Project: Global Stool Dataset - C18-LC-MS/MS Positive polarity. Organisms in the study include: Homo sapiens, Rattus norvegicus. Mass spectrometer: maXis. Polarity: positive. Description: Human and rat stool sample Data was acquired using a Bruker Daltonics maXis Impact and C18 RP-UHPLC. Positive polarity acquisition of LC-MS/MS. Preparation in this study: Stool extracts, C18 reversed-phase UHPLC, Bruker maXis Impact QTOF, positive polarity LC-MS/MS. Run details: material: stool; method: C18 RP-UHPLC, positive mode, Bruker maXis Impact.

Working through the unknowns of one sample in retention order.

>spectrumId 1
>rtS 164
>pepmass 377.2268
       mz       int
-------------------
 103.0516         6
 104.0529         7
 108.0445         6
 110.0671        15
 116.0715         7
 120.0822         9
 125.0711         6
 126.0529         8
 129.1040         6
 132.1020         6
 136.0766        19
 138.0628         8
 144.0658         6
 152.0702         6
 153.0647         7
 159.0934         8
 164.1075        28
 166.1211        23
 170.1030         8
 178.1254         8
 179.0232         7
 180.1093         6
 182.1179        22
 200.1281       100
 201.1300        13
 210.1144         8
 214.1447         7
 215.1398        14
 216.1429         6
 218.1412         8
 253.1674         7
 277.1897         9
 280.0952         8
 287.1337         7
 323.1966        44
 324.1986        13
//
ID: Ion C17H33N2O7+, likely [M+H]+ of C17H32N2O7; structure open. A better scan would help confirm this.
Peak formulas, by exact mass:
- 323.1966 C17H27N2O4+ (3 H2O lost)
- 277.1897 C16H25N2O2+ (CH8O5 lost)
- 200.1281 C10H18NO3+ (C7H15NO4 lost)
- 182.1179 C10H16NO2+ (C7H17NO5 lost)
- 166.1211 C10H16NO+
- 153.0647 C7H9N2O2+
- 152.0702 C8H10NO2+
- 144.0658 C6H10NO3+
- 132.1020 C6H14NO2+
- 125.0711 C6H9N2O+
- 108.0445 C6H6NO+

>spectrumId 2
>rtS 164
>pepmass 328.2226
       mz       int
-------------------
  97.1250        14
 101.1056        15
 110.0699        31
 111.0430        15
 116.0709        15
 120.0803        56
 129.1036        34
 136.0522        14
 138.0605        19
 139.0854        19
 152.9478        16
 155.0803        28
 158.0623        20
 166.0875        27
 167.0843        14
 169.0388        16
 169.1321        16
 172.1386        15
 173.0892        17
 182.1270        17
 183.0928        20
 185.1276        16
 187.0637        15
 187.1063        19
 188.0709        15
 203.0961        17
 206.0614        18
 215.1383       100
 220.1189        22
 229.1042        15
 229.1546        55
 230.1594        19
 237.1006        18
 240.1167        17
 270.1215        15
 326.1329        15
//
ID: Ion formula probably C16H30N3O4+.

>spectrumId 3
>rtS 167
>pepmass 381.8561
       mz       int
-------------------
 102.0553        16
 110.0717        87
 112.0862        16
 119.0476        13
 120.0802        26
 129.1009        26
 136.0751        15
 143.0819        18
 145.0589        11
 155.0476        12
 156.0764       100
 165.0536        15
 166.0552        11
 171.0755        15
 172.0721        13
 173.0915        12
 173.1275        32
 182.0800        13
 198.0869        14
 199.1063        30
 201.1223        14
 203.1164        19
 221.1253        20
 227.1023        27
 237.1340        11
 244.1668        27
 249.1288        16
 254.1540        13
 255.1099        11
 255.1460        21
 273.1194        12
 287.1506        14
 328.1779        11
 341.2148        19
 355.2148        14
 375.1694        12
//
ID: Small ions: 171.0755 C7H11N2O3+, 120.0802 C8H10N+, 112.0862 C5H10N3+, 102.0553 C4H8NO2+. Possible markers: 120.0802 (phenylalanine immonium). No formula scored well. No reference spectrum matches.

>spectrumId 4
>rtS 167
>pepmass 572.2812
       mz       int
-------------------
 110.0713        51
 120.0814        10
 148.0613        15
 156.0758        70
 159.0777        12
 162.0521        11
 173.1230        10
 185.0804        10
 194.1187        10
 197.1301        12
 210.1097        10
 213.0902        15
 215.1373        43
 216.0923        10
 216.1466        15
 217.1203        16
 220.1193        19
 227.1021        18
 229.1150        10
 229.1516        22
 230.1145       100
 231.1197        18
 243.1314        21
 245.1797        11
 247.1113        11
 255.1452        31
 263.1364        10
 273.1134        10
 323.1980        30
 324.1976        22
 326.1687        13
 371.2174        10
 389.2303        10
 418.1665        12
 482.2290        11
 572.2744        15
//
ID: Small ions: 156.0758 C6H10N3O2+. No formula scored well. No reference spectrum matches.

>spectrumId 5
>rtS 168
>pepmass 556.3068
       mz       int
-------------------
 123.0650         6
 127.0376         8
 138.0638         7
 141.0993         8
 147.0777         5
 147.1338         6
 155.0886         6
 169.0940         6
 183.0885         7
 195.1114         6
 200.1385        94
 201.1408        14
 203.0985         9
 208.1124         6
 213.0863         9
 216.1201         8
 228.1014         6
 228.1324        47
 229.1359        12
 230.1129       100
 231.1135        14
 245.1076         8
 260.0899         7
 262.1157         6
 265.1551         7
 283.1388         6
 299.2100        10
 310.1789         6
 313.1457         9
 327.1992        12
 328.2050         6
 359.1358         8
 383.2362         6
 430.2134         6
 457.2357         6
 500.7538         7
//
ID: Ion C24H42N7O8+, likely [M+H]+ of C24H41N7O8; structure open. A better scan would help confirm this.
Candidates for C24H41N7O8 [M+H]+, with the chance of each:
- 11% CCC(C)C(NC(=O)C(N)CC(N)=O)C(=O)NC(C(=O)N1CCCC1C(=O)NC(CC(N)=O)C(=O)O)C(C)C (in silico)
- 4% CC(C)CC(NC(=O)C(N)CC(N)=O)C(=O)NC(C(=O)N1CCCC1C(=O)NC(CC(N)=O)C(=O)O)C(C)C (in silico)
- 3% CC(NC(=O)CN)C(=O)NC(C(=O)NC(C(=O)N1CCCC1C(=O)NC(CC(N)=O)C(=O)O)C(C)C)C(C)C
- 82% other
Peak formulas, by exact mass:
- 383.2362 C16H35N2O8+ (C8H7N5 lost)
- 313.1457 C8H21N6O7+
- 299.2100 C19H27N2O+
- 265.1551 C14H21N2O3+
- 260.0899 C14H14NO4+
- 228.1324 C10H18N3O3+
- 228.1014 C14H14NO2+
- 208.1124 C15H14N+
- 200.1385 C9H18N3O2+
- 195.1114 C10H15N2O2+
- 123.0650 C4H11O4+

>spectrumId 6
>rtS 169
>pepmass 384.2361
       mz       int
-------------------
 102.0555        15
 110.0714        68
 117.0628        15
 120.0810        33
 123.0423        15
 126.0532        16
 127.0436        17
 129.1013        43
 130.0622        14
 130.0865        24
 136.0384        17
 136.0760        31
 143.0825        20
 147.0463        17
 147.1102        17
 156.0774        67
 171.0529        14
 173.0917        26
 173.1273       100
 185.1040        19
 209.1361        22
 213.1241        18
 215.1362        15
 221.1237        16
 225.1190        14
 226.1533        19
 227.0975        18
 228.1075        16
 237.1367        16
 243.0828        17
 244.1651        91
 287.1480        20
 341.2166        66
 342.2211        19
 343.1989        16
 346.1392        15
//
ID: Small ions: 136.0760 C8H10NO+, 130.0865 C6H12NO2+, 120.0810 C8H10N+, 102.0555 C4H8NO2+. Possible markers: 136.0760 (tyrosine immonium), 120.0810 (phenylalanine immonium). No formula scored well. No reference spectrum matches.

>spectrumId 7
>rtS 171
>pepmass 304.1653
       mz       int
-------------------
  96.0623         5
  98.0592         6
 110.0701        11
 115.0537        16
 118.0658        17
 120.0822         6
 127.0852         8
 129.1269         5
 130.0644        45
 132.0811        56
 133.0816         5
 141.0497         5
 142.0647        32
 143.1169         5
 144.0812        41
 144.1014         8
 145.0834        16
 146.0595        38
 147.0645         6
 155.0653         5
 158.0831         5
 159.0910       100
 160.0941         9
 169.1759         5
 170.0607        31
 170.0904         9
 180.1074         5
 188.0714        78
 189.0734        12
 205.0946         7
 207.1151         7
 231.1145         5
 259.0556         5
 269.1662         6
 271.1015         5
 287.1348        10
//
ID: Tentatively Val-trp, CC(C)C(N)C(=O)NC(Cc1c[nH]c2ccccc12)C(=O)O or a related isomer (C16H21N3O3, [M+H]+). Likely class: Carboxylic acids and derivatives.
Candidates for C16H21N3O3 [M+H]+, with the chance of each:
- 58% Val-trp, CC(C)C(N)C(=O)NC(Cc1c[nH]c2ccccc12)C(=O)O
- 7% 2-(2-aminopentanoylamino)-3-(1H-indol-3-yl)propanoic acid, CCCC(N)C(=O)NC(Cc1c[nH]c2ccccc12)C(=O)O
- 4% tryptophylvaline, CC(C)C(NC(=O)C(N)Cc1c[nH]c2ccccc12)C(=O)O
- 31% other
Peak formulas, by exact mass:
- 159.0910 C10H11N2+ (C6H11NO3 lost)
- 146.0595 C9H8NO+ (C7H14N2O2 lost)
- 144.1014 C7H14NO2+ (C9H8N2O lost)
- 144.0812 C10H10N+ (C6H12N2O3 lost)
- 143.1169 C7H15N2O+ (C9H7NO2 lost)
- 142.0647 C10H8N+ (C6H14N2O3 lost)
- 132.0811 C9H10N+ (C7H12N2O3 lost)
- 130.0644 C9H8N+ (C7H14N2O3 lost)
- 129.1269 C8H17O+ (C8H5N3O2 lost)
- 127.0852 C6H11N2O+ (C10H11NO2 lost)
- 115.0537 C9H7+ (C7H15N3O3 lost)
- 110.0701 C5H8N3+ (C11H14O3 lost)
- 98.0592 C5H8NO+

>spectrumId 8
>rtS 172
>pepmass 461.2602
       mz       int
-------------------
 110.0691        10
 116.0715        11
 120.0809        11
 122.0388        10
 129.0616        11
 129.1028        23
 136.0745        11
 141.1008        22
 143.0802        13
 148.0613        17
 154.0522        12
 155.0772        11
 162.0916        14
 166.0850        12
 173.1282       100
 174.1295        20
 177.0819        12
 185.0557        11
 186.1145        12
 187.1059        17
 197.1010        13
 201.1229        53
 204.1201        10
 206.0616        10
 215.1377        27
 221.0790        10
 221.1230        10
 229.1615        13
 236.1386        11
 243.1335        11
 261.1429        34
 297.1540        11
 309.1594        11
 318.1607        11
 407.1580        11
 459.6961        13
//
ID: Ion formula probably C20H37N4O8+.
Peak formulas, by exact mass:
- 261.1429 C11H21N2O5+
- 243.1335 C11H19N2O4+
- 236.1386 C12H18N3O2+
- 221.1230 C7H17N4O4+
- 215.1377 C10H19N2O3+
- 201.1229 C9H17N2O3+
- 197.1010 C7H17O6+
- 187.1059 C8H15N2O3+
- 186.1145 C12H14N2+•
- 185.0557 C7H9N2O4+
- 173.1282 C8H17N2O2+
- 166.0850 C9H12NO2+
- 162.0916 C10H12NO+
- 154.0522 C10H6N2+•
- 143.0802 C6H11N2O2+
- 141.1008 C7H13N2O+
- 136.0745 C8H10NO+
- 120.0809 C8H10N+

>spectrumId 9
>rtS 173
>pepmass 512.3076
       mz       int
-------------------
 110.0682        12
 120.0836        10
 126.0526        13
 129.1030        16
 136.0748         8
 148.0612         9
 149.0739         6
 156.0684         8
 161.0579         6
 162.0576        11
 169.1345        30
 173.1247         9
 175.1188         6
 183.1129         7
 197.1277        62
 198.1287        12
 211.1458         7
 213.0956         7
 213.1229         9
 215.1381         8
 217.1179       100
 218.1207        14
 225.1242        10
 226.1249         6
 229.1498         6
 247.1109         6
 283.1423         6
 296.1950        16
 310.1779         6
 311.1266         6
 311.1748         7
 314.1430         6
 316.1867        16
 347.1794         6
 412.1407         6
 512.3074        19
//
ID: Ion C24H42N5O7+, likely [M+H]+ of C24H41N5O7; structure open. Likely class: Polypeptides. A better scan would help confirm this.
Peak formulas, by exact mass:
- 512.3074 C24H42N5O7+ (precursor)
- 347.1794 C15H27N2O7+ (C9H15N3 lost)
- 316.1867 C14H26N3O5+ (C10H16N2O2 lost)
- 314.1430 C12H20N5O5+ (C12H22O2 lost)
- 296.1950 C15H26N3O3+
- 247.1109 C18H15O+
- 225.1242 C14H15N3+•
- 217.1179 C9H17N2O4+
- 215.1381 C10H19N2O3+
- 213.1229 C10H17N2O3+
- 213.0956 C7H17O7+
- 197.1277 C10H17N2O2+
- 183.1129 C9H15N2O2+
- 175.1188 C6H15N4O2+
- 148.0612 C6H6N5+
- 136.0748 C8H10NO+
- 126.0526 C4H6N4O+•

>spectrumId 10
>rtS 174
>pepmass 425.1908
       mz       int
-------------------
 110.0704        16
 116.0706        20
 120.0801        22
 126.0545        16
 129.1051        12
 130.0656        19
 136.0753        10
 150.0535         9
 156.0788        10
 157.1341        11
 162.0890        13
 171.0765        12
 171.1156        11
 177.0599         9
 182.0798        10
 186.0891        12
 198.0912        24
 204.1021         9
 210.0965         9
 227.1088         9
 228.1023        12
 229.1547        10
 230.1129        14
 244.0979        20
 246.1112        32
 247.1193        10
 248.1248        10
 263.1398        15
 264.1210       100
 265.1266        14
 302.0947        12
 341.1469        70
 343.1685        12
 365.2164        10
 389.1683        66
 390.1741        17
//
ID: Ion formula probably C20H29N2O8+.
Candidates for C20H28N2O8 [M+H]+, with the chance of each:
- 17% O=C(CNC(Cc1ccccc1)C(=O)N1CCCC1C(=O)O)C(O)C(O)C(O)CO (in silico)
- 83% other
Peak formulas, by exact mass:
- 389.1683 C20H25N2O6+ (2 H2O lost)
- 341.1469 C19H21N2O4+ (CH8O4 lost)
- 264.1210 C14H18NO4+ (C6H11NO4 lost)
- 247.1193 C14H17NO3+•
- 246.1112 C14H16NO3+ (C6H13NO5 lost)
- 244.0979 C17H12N2+•
- 229.1547 C11H21N2O3+ (C9H8O5 lost)
- 228.1023 C14H14NO2+ (C6H15NO6 lost)
- 210.0965 C7H16NO6+
- 204.1021 C12H14NO2+
- 198.0912 C13H12NO+
- 182.0798 C9H12NO3+
- 171.1156 C13H15+
- 171.0765 C7H11N2O3+
- 150.0535 C8H8NO2+
- 136.0753 C8H10NO+
- 130.0656 C9H8N+
- 126.0545 C6H8NO2+
- 120.0801 C8H10N+
- 116.0706 C5H10NO2+

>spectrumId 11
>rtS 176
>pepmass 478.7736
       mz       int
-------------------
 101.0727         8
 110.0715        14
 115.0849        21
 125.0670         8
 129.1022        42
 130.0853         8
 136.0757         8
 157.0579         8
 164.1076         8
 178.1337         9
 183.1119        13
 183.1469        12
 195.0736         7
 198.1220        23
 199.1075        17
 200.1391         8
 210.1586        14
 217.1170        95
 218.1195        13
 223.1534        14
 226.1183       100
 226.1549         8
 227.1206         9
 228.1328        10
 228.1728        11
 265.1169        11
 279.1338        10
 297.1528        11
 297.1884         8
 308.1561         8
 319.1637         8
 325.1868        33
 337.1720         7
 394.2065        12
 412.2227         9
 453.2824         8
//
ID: Small ions: 136.0757 C8H10NO+, 129.1022 C6H13N2O+. No formula scored well. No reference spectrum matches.

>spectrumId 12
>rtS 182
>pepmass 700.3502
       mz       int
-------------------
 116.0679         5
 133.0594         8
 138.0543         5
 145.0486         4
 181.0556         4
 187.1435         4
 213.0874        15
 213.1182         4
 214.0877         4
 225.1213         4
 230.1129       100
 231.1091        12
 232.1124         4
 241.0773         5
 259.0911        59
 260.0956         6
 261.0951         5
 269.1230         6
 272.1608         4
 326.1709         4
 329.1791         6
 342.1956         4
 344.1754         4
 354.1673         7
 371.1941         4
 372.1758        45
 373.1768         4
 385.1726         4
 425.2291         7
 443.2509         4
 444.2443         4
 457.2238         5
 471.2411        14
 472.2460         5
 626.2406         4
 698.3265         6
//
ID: Tentatively CCC(C)C(NC(=O)C(CCC(=O)O)NC(=O)C(N)CCC(=O)O)C(=O)NC(C(=O)N1CCCC1C(=O)NC(CC(N)=O)C(=O)O)C(C)C or a related isomer (C30H49N7O12, [M+H]+).
Candidates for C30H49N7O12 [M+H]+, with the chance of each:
- 33% CCC(C)C(NC(=O)C(CCC(=O)O)NC(=O)C(N)CCC(=O)O)C(=O)NC(C(=O)N1CCCC1C(=O)NC(CC(N)=O)C(=O)O)C(C)C
- 67% other
Peak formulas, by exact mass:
- 371.1941 C21H27N2O4+
- 259.0911 C10H15N2O6+
- 241.0773 C5H13N4O7+
- 213.1182 C5H17N4O5+
- 138.0543 C7H8NO2+

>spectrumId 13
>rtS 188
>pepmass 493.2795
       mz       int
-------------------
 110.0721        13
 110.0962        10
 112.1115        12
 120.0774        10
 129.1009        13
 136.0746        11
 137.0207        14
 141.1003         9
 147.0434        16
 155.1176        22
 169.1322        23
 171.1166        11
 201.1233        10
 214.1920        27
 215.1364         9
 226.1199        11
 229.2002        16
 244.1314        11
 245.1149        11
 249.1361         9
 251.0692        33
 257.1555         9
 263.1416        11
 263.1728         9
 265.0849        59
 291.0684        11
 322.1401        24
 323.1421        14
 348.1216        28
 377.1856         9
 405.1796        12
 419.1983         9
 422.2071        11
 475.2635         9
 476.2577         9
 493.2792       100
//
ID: Ion C28H37N4O4+, likely [M+H]+ of C28H36N4O4; structure open. A better scan would help confirm this.
Candidates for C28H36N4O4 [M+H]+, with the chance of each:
- 28% O=C1C2c3cc(ccc3OC2c2ccc(O)cc2)C2CC(O)=NCCCN1CCCCNCCCN2
- 10% O=C1CC2NCCCNCCCCN(CCCN1)C(=O)C=Cc1ccc(O)c(c1)Oc1ccc2cc1
- 9% O=C1CC2NCCCNCCCCN(CCCN1)C(=O)C1c3c(cccc32)OC1c1ccc(O)cc1
- 5% O=C1CC2NCCCCNCCCN(CCCN1)C(=O)C1c3cc2ccc3OC1c1ccc(O)cc1
- 48% other
Peak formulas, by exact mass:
- 493.2792 C28H37N4O4+ (precursor)
- 422.2071 C24H28N3O4+ (C4H9N lost)
- 405.1796 C24H25N2O4+ (C4H12N2 lost)
- 377.1856 C23H25N2O3+ (C5H12N2O lost)
- 348.1216 C21H18NO4+ (C7H19N3 lost)
- 322.1401 C18H18N4O2+•
- 265.0849 C17H13O3+
- 263.1416 C19H19O+
- 251.0692 C16H11O3+
- 249.1361 C14H19NO3+•
- 244.1314 C15H18NO2+
- 229.2002 C11H25N4O+
- 201.1233 C9H17N2O3+
- 171.1166 C13H15+
- 169.1322 C9H17N2O+
- 155.1176 C8H15N2O+
- 147.0434 C9H7O2+
- 137.0207 C5H3N3O2+•
- 136.0746 C8H10NO+
- 129.1009 C6H13N2O+
- 112.1115 C7H14N+
- 110.0962 C7H12N+

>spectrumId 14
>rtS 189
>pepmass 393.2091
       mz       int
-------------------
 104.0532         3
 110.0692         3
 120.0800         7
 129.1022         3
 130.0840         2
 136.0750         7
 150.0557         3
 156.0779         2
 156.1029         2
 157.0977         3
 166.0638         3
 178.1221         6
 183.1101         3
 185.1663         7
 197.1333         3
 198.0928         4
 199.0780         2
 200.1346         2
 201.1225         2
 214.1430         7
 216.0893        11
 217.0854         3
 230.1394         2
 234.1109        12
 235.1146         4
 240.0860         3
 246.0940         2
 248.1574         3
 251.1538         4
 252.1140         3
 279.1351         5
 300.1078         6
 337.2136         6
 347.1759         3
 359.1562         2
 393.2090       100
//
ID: Small ions: 129.1022 C6H13N2O+, 120.0800 C8H10N+. Possible markers: 120.0800 (phenylalanine immonium). No formula scored well. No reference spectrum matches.

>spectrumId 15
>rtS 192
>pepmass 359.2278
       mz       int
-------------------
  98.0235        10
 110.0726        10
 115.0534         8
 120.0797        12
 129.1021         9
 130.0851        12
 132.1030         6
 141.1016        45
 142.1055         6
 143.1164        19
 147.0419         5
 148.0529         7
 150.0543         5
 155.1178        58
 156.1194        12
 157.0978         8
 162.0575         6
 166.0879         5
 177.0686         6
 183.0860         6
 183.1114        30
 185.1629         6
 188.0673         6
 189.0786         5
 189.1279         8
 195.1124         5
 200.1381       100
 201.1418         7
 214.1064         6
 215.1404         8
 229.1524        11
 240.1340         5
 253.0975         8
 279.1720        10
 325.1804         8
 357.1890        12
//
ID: Tentatively Asn-Ile-Leu, CCC(C)C(NC(=O)C(N)CC(N)=O)C(=O)NC(CC(C)C)C(=O)O or a related isomer (C16H30N4O5, [M+H]+). A better scan would help confirm this.
Peak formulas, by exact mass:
- 240.1340 C11H18N3O3+ (C5H13NO2 lost)
- 214.1064 C10H16NO4+ (C6H15N3O lost)
- 200.1381 C9H18N3O2+ (C7H13NO3 lost)
- 195.1124 C10H15N2O2+ (C6H16N2O3 lost)
- 183.1114 C9H15N2O2+ (C7H16N2O3 lost)
- 183.0860 C7H11N4O2+ (C9H20O3 lost)
- 177.0686 C14H9+ (C2H22N4O5 lost)
- 155.1178 C8H15N2O+
- 150.0543 C8H8NO2+
- 143.1164 C7H15N2O+
- 141.1016 C7H13N2O+
- 130.0851 C6H12NO2+
- 129.1021 C6H13N2O+
- 120.0797 C8H10N+
- 115.0534 C9H7+
- 98.0235 C4H4NO2+
